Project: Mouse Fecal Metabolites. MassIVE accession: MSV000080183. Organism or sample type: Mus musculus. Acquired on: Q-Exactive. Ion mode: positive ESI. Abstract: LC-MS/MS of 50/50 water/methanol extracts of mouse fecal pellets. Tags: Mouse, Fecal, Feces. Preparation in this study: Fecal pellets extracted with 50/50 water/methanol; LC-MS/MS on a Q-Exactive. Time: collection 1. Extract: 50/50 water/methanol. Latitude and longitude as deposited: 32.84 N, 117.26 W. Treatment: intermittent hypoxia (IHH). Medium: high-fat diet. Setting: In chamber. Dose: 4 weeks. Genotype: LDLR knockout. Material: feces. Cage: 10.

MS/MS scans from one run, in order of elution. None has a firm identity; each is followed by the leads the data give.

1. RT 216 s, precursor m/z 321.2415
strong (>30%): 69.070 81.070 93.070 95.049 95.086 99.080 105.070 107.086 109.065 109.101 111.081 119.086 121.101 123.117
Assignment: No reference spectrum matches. No formula scored well. By mass alone: 123.117 C9H15+, 119.086 C9H11+, 109.101 C8H13+, 107.086 C8H11+, 105.070 C8H9+, 95.086 C7H11+, 93.070 C7H9+, 81.070 C6H9+, 69.070 C5H9+.

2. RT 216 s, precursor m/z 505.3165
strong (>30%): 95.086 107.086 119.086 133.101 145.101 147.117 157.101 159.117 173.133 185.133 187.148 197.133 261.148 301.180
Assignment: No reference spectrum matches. No formula scored well. By mass alone: 173.133 C13H17+, 159.117 C12H15+, 157.101 C12H13+, 147.117 C11H15+, 145.101 C11H13+, 133.101 C10H13+, 119.086 C9H11+, 107.086 C8H11+, 95.086 C7H11+.

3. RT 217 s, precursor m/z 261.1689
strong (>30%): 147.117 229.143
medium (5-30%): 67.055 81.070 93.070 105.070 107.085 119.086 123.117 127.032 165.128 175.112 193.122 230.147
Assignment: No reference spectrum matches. No formula scored well. Precursor loses CH4O to 229.143. By mass alone: 147.117 C11H15+, 123.117 C9H15+, 119.086 C9H11+, 107.085 C8H11+, 105.070 C8H9+, 93.070 C7H9+, 81.070 C6H9+, 67.055 C5H7+.

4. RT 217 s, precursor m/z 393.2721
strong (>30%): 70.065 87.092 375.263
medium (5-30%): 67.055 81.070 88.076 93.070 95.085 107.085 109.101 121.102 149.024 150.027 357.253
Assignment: Ion C22H37N2O4+, likely [M+H]+ of C22H36N2O4; structure open. Estimated probability 0.80.
Annotated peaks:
375.263: C22H35N2O3+ loss of H2O
357.253: C22H33N2O2+ loss of 2 H2O
149.024: C8H5O3+
109.101: C8H13+
107.085: C8H11+
95.085: C7H11+
93.070: C7H9+
88.076: C4H10NO+
87.092: C4H11N2+
81.070: C6H9+
70.065: C4H8N+
67.055: C5H7+

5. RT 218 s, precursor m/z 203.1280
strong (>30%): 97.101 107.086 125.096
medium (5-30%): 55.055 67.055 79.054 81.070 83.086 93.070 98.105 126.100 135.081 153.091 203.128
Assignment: [M+H]+ of C10H18O4; best candidate, uncertain: COC(=O)CCCCCCCC(=O)O. Estimated probability 0.66.
Annotated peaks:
203.128: C10H19O4+ (precursor)
153.091: C9H13O2+ loss of CH6O2
135.081: C9H11O+ loss of CH8O3
125.096: C8H13O+ loss of C2H6O3
107.086: C8H11+ loss of C2H8O4
97.101: C7H13+
93.070: C7H9+
83.086: C6H11+
81.070: C6H9+
79.054: C6H7+
67.055: C5H7+
55.055: C4H7+
Ranked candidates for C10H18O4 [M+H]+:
0.66 COC(=O)CCCCCCCC(=O)O
0.09 Sebacic acid, O=C(O)CCCCCCCCC(=O)O
0.25 something else

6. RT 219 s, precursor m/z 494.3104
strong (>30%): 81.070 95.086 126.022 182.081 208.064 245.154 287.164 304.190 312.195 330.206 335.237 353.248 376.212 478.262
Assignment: Tentative composition C27H44NO7+. A better scan would help confirm this. Estimated probability 0.72.
Annotated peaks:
376.212: C21H30NO5+
353.248: C24H33O2+
335.237: C24H31O+
330.206: C20H28NO3+
304.190: C18H26NO3+
287.164: C18H23O3+
245.154: C16H21O2+
182.081: C9H12NO3+
95.086: C7H11+
81.070: C6H9+

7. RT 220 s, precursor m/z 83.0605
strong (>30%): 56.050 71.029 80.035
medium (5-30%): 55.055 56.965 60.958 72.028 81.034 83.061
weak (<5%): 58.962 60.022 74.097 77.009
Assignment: Ion formula C4H7N2+; adduct and structure open. A better scan would help confirm this. Much of the strong signal is not assigned to this ion.

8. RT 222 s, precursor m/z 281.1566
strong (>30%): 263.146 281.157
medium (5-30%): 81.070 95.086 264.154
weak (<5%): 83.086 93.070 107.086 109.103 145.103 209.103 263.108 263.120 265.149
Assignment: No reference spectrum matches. Candidate ion formulas, none certain: C16H25O2S+, score 0.48. Precursor loses H2O to 263.146. By mass alone: 95.086 C7H11+, 81.070 C6H9+.

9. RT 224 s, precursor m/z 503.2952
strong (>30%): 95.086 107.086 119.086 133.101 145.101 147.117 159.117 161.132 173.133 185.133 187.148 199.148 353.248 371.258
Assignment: Tentative composition C29H43O7+. A better scan would help confirm this. Estimated probability 0.81.
Annotated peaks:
371.258: C24H35O3+
353.248: C24H33O2+
199.148: C15H19+
187.148: C14H19+
185.133: C14H17+
173.133: C13H17+
161.132: C12H17+
159.117: C12H15+
147.117: C11H15+
145.101: C11H13+
133.101: C10H13+
119.086: C9H11+
107.086: C8H11+
95.086: C7H11+

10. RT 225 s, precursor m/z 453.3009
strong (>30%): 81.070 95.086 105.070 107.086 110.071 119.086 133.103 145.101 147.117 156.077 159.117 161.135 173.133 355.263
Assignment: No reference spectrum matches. No formula scored well. By mass alone: 173.133 C13H17+, 159.117 C12H15+, 147.117 C11H15+, 145.101 C11H13+, 119.086 C9H11+, 107.086 C8H11+, 105.070 C8H9+, 95.086 C7H11+, 81.070 C6H9+.

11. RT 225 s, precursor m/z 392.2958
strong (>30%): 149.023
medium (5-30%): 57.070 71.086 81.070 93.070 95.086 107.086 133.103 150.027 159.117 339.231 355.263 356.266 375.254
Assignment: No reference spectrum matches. No formula scored well. By mass alone: 159.117 C12H15+, 107.086 C8H11+, 95.086 C7H11+, 93.070 C7H9+, 81.070 C6H9+, 71.086 C5H11+, 57.070 C4H9+.

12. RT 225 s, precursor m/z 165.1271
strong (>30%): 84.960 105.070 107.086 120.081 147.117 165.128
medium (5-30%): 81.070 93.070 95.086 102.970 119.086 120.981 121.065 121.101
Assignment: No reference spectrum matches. No formula scored well. Precursor loses H2O to 147.117, C2H6O to 119.086. By mass alone: 147.117 C11H15+, 120.081 C8H10N+, 119.086 C9H11+, 107.086 C8H11+, 105.070 C8H9+, 95.086 C7H11+, 93.070 C7H9+, 81.070 C6H9+.

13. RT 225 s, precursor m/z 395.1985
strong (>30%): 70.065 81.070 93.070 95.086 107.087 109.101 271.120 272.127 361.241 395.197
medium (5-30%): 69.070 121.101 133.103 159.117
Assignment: Tentative composition C23H27N2O4+. A better scan would help confirm this. Estimated probability 0.80.
Annotated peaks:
395.197: C23H27N2O4+ (precursor)
272.127: C16H18NO3+
159.117: C12H15+
109.101: C8H13+
107.087: C8H11+
95.086: C7H11+
93.070: C7H9+
81.070: C6H9+
70.065: C4H8N+
69.070: C5H9+

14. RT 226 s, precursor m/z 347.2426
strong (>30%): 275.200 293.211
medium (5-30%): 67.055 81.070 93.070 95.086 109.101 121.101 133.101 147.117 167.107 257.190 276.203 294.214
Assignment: Ion C18H35O6+, likely [M+H]+ of C18H34O6; structure open. Class: Fatty Acyls. Estimated probability 1.00.
Annotated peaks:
293.211: C18H29O3+ loss of 3 H2O
275.200: C18H27O2+ loss of H8O4
257.190: C18H25O+ loss of H10O5
167.107: C10H15O2+
147.117: C11H15+
133.101: C10H13+
109.101: C8H13+
95.086: C7H11+
93.070: C7H9+
81.070: C6H9+
67.055: C5H7+
Ranked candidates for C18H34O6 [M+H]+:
0.30 Phloionic acid, O=C(O)CCCCCCCC(O)C(O)CCCCCCCC(=O)O
0.70 something else

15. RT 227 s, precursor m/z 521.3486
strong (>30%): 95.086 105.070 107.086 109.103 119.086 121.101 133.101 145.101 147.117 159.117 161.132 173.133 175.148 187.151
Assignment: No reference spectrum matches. No formula scored well. By mass alone: 173.133 C13H17+, 161.132 C12H17+, 159.117 C12H15+, 147.117 C11H15+, 145.101 C11H13+, 133.101 C10H13+, 119.086 C9H11+, 109.103 C8H13+, 107.086 C8H11+, 105.070 C8H9+, 95.086 C7H11+.

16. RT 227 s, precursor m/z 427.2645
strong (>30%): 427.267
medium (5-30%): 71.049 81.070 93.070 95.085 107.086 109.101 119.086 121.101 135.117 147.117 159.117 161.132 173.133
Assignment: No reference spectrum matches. No formula scored well. By mass alone: 173.133 C13H17+, 161.132 C12H17+, 159.117 C12H15+, 147.117 C11H15+, 135.117 C10H15+, 119.086 C9H11+, 109.101 C8H13+, 107.086 C8H11+, 95.085 C7H11+, 93.070 C7H9+, 81.070 C6H9+.

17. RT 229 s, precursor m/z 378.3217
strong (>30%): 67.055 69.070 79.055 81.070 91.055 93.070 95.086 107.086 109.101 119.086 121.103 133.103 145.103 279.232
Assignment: Tentative composition C20H44NO5+. A better scan would help confirm this. Estimated probability 0.68.
Annotated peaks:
279.232: C18H31O2+ loss of C2H13NO3
119.086: C9H11+
109.101: C8H13+
107.086: C8H11+
95.086: C7H11+
93.070: C7H9+
91.055: C7H7+
81.070: C6H9+
79.055: C6H7+
69.070: C5H9+
67.055: C5H7+

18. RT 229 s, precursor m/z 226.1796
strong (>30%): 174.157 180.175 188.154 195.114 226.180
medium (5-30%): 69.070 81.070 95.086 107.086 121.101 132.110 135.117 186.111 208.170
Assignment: Ion formula C13H24NO2+; adduct and structure open. A better scan would help confirm this. Estimated probability 0.97.
Annotated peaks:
226.180: C13H24NO2+ (precursor)
208.170: C13H22NO+ loss of H2O
180.175: C12H22N+ loss of CH2O2
135.117: C10H15+ loss of C3H9NO2
107.086: C8H11+
95.086: C7H11+
81.070: C6H9+
69.070: C5H9+

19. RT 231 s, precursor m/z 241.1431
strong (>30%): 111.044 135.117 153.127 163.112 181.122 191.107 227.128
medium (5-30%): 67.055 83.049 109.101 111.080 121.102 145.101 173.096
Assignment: Ion C13H21O4+, likely [M+H]+ of C13H20O4; structure open. Estimated probability 0.71.
Annotated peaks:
227.128: C12H19O4+ loss of CH2
191.107: C12H15O2+ loss of CH6O2
181.122: C11H17O2+ loss of C2H4O2
173.096: C12H13O+ loss of CH8O3
163.112: C11H15O+ loss of C2H6O3
153.127: C10H17O+ loss of C3H4O3
145.101: C11H13+ loss of C2H8O4
135.117: C10H15+
111.080: C7H11O+
111.044: C6H7O2+
109.101: C8H13+
83.049: C5H7O+
67.055: C5H7+
Ranked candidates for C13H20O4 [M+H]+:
0.09 methyl 7-(3-hydroxy-5-oxocyclopenten-1-yl)heptanoate, COC(=O)CCCCCCC1=CC(O)CC1=O
0.09 methyl 7-(2,5-dioxocyclopentyl)heptanoate, COC(=O)CCCCCCC1C(=O)CCC1=O
0.04 methyl 7-(2-methyl-5-oxo-2H-furan-4-yl)heptanoate, COC(=O)CCCCCCC1=CC(C)OC1=O
0.04 methyl 7-(4-hydroxy-5-oxocyclopenten-1-yl)heptanoate, COC(=O)CCCCCCC1=CCC(O)C1=O
0.74 something else

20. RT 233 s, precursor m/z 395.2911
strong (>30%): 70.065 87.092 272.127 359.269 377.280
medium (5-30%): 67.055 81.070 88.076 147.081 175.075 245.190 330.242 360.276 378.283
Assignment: Ion C22H39N2O4+, likely [M+H]+ of C22H38N2O4; structure open. Estimated probability 0.82.
Annotated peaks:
377.280: C22H37N2O3+ loss of H2O
359.269: C22H35N2O2+ loss of 2 H2O
330.242: C21H32NO2+ loss of CH7NO2
245.190: C17H25O+
175.075: C11H11O2+
147.081: C10H11O+
88.076: C4H10NO+
87.092: C4H11N2+
81.070: C6H9+
70.065: C4H8N+
67.055: C5H7+

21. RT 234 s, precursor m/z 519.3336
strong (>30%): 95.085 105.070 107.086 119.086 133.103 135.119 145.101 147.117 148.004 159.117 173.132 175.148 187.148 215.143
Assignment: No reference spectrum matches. No formula scored well. By mass alone: 159.117 C12H15+, 147.117 C11H15+, 145.101 C11H13+, 119.086 C9H11+, 107.086 C8H11+, 105.070 C8H9+, 95.085 C7H11+.

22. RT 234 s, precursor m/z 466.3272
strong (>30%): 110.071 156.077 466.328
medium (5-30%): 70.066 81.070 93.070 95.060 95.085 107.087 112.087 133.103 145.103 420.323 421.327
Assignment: Tentative composition C25H44N3O5+. Estimated probability 0.53.
Annotated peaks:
466.328: C25H44N3O5+ (precursor)
420.323: C24H42N3O3+ loss of CH2O2
156.077: C6H10N3O2+
112.087: C5H10N3+
110.071: C5H8N3+
107.087: C8H11+
95.085: C7H11+
95.060: C5H7N2+
93.070: C7H9+
81.070: C6H9+
70.066: C4H8N+
Ranked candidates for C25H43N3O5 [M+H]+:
0.10 O=C(O)CCCCCCCCCCCCCCCCCC(=O)NC(Cc1cnc[nH]1)C(=O)O (in silico)
0.90 something else

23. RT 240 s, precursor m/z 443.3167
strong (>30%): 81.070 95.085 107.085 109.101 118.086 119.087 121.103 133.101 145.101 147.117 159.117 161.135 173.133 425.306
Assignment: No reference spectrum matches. No formula scored well. Precursor loses H2O to 425.306. By mass alone: 173.133 C13H17+, 159.117 C12H15+, 147.117 C11H15+, 145.101 C11H13+, 133.101 C10H13+, 118.086 C5H12NO2+, 109.101 C8H13+, 107.085 C8H11+, 95.085 C7H11+, 81.070 C6H9+.

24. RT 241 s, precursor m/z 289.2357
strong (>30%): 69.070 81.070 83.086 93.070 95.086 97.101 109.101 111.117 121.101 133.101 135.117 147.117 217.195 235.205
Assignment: Ion C16H33O4+, likely [M+H]+ of C16H32O4; structure open. Class: Fatty Acyls. Estimated probability 1.00.
Annotated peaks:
235.205: C16H27O+ loss of 3 H2O
217.195: C16H25+ loss of H8O4
147.117: C11H15+
135.117: C10H15+
133.101: C10H13+
111.117: C8H15+
109.101: C8H13+
97.101: C7H13+
95.086: C7H11+
93.070: C7H9+
83.086: C6H11+
81.070: C6H9+
69.070: C5H9+
Ranked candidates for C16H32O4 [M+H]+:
0.13 10,16-dihydroxyhexadecanoic acid, O=C(O)CCCCCCCCC(O)CCCCCCO
0.05 9,16-dihydroxy-palmitic acid, O=C(O)CCCCCCCC(O)CCCCCCCO
0.03 11,16-dihydroxyhexadecanoic acid, O=C(O)CCCCCCCCCC(O)CCCCCO
0.79 something else

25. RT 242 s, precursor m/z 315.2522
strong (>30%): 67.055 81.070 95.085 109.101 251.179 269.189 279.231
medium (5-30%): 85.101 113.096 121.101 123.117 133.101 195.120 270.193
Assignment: Ion formula C18H35O4+; adduct and structure open. Estimated probability 1.00.
Annotated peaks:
279.231: C18H31O2+ loss of 2 H2O
133.101: C10H13+
123.117: C9H15+
113.096: C7H13O+
109.101: C8H13+
95.085: C7H11+
85.101: C6H13+
81.070: C6H9+
67.055: C5H7+

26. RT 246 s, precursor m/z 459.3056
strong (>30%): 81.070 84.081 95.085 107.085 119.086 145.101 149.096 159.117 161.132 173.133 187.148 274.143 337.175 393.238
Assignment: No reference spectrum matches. Candidate ion formulas, none certain: C23H43N2O7+, score 0.11. By mass alone: 173.133 C13H17+, 161.132 C12H17+, 159.117 C12H15+, 145.101 C11H13+, 119.086 C9H11+, 107.085 C8H11+, 95.085 C7H11+, 84.081 C5H10N+, 81.070 C6H9+.

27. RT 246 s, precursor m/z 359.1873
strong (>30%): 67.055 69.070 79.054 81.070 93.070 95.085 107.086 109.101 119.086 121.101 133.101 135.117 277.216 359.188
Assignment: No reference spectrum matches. Candidate ion formulas, none certain: C21H27O5+, score 0.11; C18H31O5S+, score 0.09. By mass alone: 135.117 C10H15+, 133.101 C10H13+, 119.086 C9H11+, 109.101 C8H13+, 107.086 C8H11+, 95.085 C7H11+, 93.070 C7H9+, 81.070 C6H9+, 79.054 C6H7+, 69.070 C5H9+, 67.055 C5H7+.

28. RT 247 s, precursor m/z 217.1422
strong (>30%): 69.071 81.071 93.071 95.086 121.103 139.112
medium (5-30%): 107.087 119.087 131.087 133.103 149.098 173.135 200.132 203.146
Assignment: Ion C11H21O4+, likely [M+H]+ of C11H20O4; structure open. Estimated probability 0.84.
Annotated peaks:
139.112: C9H15O+ loss of C2H6O3
107.087: C8H11+
95.086: C7H11+
93.071: C7H9+
81.071: C6H9+
69.071: C5H9+
Ranked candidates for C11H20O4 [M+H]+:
0.06 10-Methoxy-10-oxodecanoic acid, COC(=O)CCCCCCCCC(=O)O
0.04 Undecanedioic acid, O=C(O)CCCCCCCCCC(=O)O
0.90 something else

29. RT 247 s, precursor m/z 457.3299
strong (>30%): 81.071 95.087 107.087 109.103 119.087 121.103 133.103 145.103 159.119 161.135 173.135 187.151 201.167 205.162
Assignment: Ion formula C29H45O4+; adduct and structure open. A better scan would help confirm this. Much of the strong signal is not assigned to this ion.
